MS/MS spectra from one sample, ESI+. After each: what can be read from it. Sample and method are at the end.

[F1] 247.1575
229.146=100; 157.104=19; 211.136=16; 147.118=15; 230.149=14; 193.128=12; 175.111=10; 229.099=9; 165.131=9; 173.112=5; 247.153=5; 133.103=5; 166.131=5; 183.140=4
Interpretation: Neutral losses: H2O to 229.146, 2 H2O to 211.136. Ion formula probably C12H23O5+. This scan alone may not settle the call. It comes off at 3.4 min.

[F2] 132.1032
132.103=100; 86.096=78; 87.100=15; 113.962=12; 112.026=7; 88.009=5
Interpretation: Tentatively Leucine, CC(C)CC(N)C(=O)O or a related isomer (C6H13NO2, [M+H]+). It comes off at 3.4 min.
Structure candidates for C6H13NO2 [M+H]+, most likely first: Leucine, CC(C)CC(N)C(=O)O: 0.61 | Isoleucine, CCC(C)C(N)C(=O)O: 0.07 | something else: 0.32

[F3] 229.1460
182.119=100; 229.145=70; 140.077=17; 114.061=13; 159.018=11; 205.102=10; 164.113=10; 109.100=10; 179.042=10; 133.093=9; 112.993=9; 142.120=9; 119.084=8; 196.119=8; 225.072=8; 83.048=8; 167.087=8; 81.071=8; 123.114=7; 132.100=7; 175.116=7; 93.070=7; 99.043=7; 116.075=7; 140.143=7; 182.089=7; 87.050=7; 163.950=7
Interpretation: Ion formula probably C12H21O4+. This scan alone may not settle the call. Much of the strong signal is not assigned to this ion. It comes off at 3.4 min.

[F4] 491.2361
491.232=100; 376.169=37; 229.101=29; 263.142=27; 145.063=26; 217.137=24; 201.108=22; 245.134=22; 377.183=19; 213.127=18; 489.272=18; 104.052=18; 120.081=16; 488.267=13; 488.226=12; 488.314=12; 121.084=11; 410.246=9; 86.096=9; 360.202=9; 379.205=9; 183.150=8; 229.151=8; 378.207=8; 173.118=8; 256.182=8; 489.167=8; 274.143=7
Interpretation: Ion formula probably C24H35N4O5S+. This scan alone may not settle the call. It comes off at 3.4 min.

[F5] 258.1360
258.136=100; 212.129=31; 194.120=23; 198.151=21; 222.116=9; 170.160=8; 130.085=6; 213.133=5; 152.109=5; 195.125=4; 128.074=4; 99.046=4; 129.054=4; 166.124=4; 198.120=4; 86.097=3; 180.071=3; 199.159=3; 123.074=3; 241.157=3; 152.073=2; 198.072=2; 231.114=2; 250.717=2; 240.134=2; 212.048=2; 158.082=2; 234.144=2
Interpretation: Neutral losses: 2 H2O to 222.116, CH2O2 to 212.129, CH2O2 + H2O to 194.120. Small ions: 86.097 C5H12N+. Candidate ion formulas, none certain: C12H20NO5+ 0.61. Top candidate: [M+H]+ of C12H19NO5. It comes off at 3.4 min.

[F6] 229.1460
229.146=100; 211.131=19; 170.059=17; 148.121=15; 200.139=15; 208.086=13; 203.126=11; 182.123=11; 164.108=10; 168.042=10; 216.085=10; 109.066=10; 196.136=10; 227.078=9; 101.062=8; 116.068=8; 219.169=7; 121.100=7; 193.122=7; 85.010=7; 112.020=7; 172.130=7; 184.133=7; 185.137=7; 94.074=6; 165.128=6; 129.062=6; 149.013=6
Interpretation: Ion formula probably C12H21O4+. This scan alone may not settle the call. It comes off at 3.4 min.

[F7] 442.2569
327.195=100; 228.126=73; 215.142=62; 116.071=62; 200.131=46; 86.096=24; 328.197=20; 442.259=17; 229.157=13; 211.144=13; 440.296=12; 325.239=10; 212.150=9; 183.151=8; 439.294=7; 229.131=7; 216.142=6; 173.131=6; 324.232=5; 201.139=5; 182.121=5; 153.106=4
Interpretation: Tentatively COC(=O)CCC(=O)NC(CC(C)C)C(=O)NC(C(=O)N1CCCC1C(=O)O)C(C)C or a related isomer (C21H35N3O7, [M+H]+). It comes off at 3.4 min.
Structure candidates for C21H35N3O7 [M+H]+, most likely first: COC(=O)CCC(=O)NC(CC(C)C)C(=O)NC(C(=O)N1CCCC1C(=O)O)C(C)C: 0.11 | CC(C)CC(NC(=O)CCCC(=O)O)C(=O)NC(C(=O)N1CCCC1C(=O)O)C(C)C (in silico): 0.03 | something else: 0.86

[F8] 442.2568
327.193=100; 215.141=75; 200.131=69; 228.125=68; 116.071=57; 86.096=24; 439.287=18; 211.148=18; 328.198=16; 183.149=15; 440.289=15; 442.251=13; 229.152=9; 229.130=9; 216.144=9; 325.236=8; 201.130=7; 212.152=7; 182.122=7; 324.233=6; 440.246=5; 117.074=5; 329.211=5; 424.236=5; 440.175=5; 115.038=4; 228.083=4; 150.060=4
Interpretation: Assigned ions: 327.193 C16H27N2O5+, 228.125 C11H18NO4+, 215.141 C10H19N2O3+, 200.131 C10H18NO3+, 116.071 C5H10NO2+, 86.096 C5H12N+. Tentatively COC(=O)CCC(=O)NC(CC(C)C)C(=O)NC(C(=O)N1CCCC1C(=O)O)C(C)C or a related isomer (C21H35N3O7, [M+H]+). It comes off at 3.4 min.
Structure candidates for C21H35N3O7 [M+H]+, most likely first: COC(=O)CCC(=O)NC(CC(C)C)C(=O)NC(C(=O)N1CCCC1C(=O)O)C(C)C: 0.11 | CC(C)CC(NC(=O)CCCC(=O)O)C(=O)NC(C(=O)N1CCCC1C(=O)O)C(C)C (in silico): 0.03 | something else: 0.86

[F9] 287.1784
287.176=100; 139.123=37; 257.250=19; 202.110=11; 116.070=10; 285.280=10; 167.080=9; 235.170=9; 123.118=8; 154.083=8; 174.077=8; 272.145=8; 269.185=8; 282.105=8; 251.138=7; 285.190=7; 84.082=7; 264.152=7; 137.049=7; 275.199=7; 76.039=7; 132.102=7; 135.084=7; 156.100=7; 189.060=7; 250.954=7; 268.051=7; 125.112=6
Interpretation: Small ions: 123.118 C9H15+, 116.070 C5H10NO2+, 84.082 C5H10N+, 76.039 C2H6NO2+. Commonly read as 84.082 (lysine or pipecolate immonium), though other structures fit. It comes off at 3.4 min.

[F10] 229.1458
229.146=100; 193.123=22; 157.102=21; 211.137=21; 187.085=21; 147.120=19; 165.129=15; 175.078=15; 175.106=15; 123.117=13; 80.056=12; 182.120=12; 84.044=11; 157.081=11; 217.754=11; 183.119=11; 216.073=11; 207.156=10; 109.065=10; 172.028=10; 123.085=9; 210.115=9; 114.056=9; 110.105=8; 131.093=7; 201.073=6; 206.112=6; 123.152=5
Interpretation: Neutral losses: H2O to 211.137, 2 H2O to 193.123, CH2O2 + H2O to 165.129. Composition C12H21O4+; not identified further. This scan alone may not settle the call. It comes off at 3.4 min.

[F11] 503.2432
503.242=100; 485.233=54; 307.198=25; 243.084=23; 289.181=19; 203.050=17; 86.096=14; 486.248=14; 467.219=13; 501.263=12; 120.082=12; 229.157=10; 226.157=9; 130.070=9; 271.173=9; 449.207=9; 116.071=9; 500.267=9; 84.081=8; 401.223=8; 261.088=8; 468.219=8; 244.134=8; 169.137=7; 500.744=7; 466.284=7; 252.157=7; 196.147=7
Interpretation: Neutral losses: H2O to 485.233, 2 H2O to 467.219. Small ions: 116.071 C5H10NO2+, 86.096 C5H12N+, 84.081 C5H10N+. Commonly read as 86.096 (leucine or isoleucine immonium), 84.081 (lysine or pipecolate immonium), though other structures fit. Candidate ion formulas, none certain: C23H39N2O8S+ 0.20; C26H35N2O8+ 0.10. It comes off at 3.3 min.

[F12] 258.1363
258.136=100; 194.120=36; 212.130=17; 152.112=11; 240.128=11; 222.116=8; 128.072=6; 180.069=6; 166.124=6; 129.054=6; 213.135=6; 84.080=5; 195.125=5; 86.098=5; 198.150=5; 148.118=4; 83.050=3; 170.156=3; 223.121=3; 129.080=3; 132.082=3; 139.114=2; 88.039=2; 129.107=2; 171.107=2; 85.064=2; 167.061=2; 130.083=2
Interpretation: Neutral losses: H2O to 240.128, 2 H2O to 222.116, CH2O2 to 212.130, CH2O2 + H2O to 194.120. Likely formula C12H19NO5 ([M+H]+, ion C12H20NO5+). It comes off at 3.4 min.

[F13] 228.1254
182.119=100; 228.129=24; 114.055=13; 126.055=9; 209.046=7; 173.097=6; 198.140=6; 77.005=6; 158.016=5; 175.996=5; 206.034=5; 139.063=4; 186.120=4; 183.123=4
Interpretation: Neutral losses: CH2O2 to 182.119. Likely formula C11H17NO4 ([M+H]+, ion C11H18NO4+). It comes off at 3.3 min.

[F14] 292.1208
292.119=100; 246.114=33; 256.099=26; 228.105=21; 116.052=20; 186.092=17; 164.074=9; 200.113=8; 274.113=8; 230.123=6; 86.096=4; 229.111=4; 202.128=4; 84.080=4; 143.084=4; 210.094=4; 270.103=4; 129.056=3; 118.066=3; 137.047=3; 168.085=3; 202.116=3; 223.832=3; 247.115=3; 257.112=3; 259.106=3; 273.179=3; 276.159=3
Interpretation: Neutral losses: H2O to 274.113, 2 H2O to 256.099, CH2O2 to 246.114, CH2O2 + H2O to 228.105. Ion formula probably C15H18NO5+. It comes off at 3.3 min.

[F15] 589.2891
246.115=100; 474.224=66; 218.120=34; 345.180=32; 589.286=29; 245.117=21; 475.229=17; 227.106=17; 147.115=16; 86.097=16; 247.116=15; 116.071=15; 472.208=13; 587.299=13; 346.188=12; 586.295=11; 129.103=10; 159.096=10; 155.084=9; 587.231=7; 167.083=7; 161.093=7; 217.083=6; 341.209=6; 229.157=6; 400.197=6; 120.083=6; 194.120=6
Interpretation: Likely formula C29H40N4O9 ([M+H]+, ion C29H41N4O9+). It comes off at 3.4 min.

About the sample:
Source: Mus musculus
Instrument: maXis
Preparation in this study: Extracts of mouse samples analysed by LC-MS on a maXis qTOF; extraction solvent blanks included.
Model: MUP-uPA
Genotype: Cd8a knockout
Dataset: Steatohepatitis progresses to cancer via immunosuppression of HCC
